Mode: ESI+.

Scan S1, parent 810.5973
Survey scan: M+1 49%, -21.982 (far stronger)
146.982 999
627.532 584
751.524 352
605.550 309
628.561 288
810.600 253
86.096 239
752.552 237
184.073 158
The ion is C44H86NNaO8P+. A better scan would help confirm this. Confidence 0.91. Retention 923 s. Energy setting: 30.
Peak assignments: 810.600: C44H86NNaO8P+ precursor | 751.524: C41H77NaO8P+ (C3H9N lost) | 628.561: C39H75NNaO3+ | 605.550: C39H73O4+ | 146.982: C2H5NaO4P+ | 86.096: C5H12N+

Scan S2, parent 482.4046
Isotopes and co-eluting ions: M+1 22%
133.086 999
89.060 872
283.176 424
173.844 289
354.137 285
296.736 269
C25H56NO7+; most likely C25H52O7 as [M+NH4]+. No structure assigned. A better scan would help confirm this. Confidence 0.87. Retention 923 s. Energy setting: 30.
Chance of each structure for C25H52O7 [M+NH4]+: CCCCCCCCCCCCCOCCOCCOCCOCCOCCOCCO: 0.25 | CCCCCCCCCCCC(C)OCCOCCOCCOCCOCCOCCO (in silico): 0.05 | not listed: 0.70

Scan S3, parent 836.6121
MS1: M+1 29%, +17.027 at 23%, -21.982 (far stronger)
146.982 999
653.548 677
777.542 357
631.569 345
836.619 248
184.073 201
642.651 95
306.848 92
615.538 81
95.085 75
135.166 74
Likely the lipid PC 38:2 (C46H88NO8P, [M+Na]+). Another ion of the same compound would help confirm this. Confidence 0.70. Retention 923 s. Energy setting: 30.
Peak assignments: 836.619: C46H88NNaO8P+ precursor | 642.651: C42H85NNaO+ | 631.569: C44H73NO+• | 146.982: C2H5NaO4P+ | 95.085: C7H11+

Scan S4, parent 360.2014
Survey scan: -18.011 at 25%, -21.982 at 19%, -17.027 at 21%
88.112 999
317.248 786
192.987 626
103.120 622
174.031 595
Ion formula probably C17H30NO7+. Another ion of the same compound would help confirm this. Some main peaks are unassigned, so the spectrum may be mixed. Retention 923 s. Energy setting: 30.

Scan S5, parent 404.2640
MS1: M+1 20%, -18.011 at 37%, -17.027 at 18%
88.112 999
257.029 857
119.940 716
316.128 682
Ion formula probably C20H38NO7+. Another ion of the same compound would help confirm this. Some main peaks are unassigned, so the spectrum may be mixed. Retention 923 s. Energy setting: 30.

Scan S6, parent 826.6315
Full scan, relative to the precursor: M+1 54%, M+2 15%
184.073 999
Ion formula probably C47H89NO8P+. Retention 924 s. Energy setting: 30.
Peak assignments: 184.073: C5H15NO4P+

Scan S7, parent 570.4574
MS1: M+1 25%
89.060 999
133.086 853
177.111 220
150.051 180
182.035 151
Ion formula probably C29H64NO9+. A better scan would help confirm this. Confidence 0.73. Retention 924 s. Energy setting: 30.
Peak assignments: 177.111: C8H17O4+ | 133.086: C6H13O3+ | 89.060: C4H9O2+

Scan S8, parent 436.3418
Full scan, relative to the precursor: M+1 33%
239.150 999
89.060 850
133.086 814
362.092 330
C26H46NO4+; most likely C26H42O4 as [M+NH4]+. No structure assigned. Class: Benzene and substituted derivatives. A better scan would help confirm this. Confidence 0.87. Retention 924 s. Energy setting: 30.
Chance of each structure for C26H42O4 [M+NH4]+: Dinonyl phthalate, CCCCCCCCCOC(=O)c1ccccc1C(=O)OCCCCCCCCC: 0.10 | Octyl decyl phthalate, CCCCCCCCCCOC(=O)c1ccccc1C(=O)OCCCCCCCC: 0.05 | 1-O-heptyl 2-O-undecyl benzene-1,2-dicarboxylate, CCCCCCCCCCCOC(=O)c1ccccc1C(=O)OCCCCCCC: 0.03 | bis(2-ethylheptyl) benzene-1,2-dicarboxylate, CCCCCC(CC)COC(=O)c1ccccc1C(=O)OCC(CC)CCCCC: 0.03 | not listed: 0.79

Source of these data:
Organism: Caenorhabditis elegans
Acquired on: Thermo Orbitrap ID-X Tribrid
This injection: medium: NGM plates with OP50, 51 mM NaCl; method: positive mode lipidomics, C18; material: whole worms (day 1 adults); genotype: wild type; time: day 1 adult; sample source: C.Elegans tissue
Data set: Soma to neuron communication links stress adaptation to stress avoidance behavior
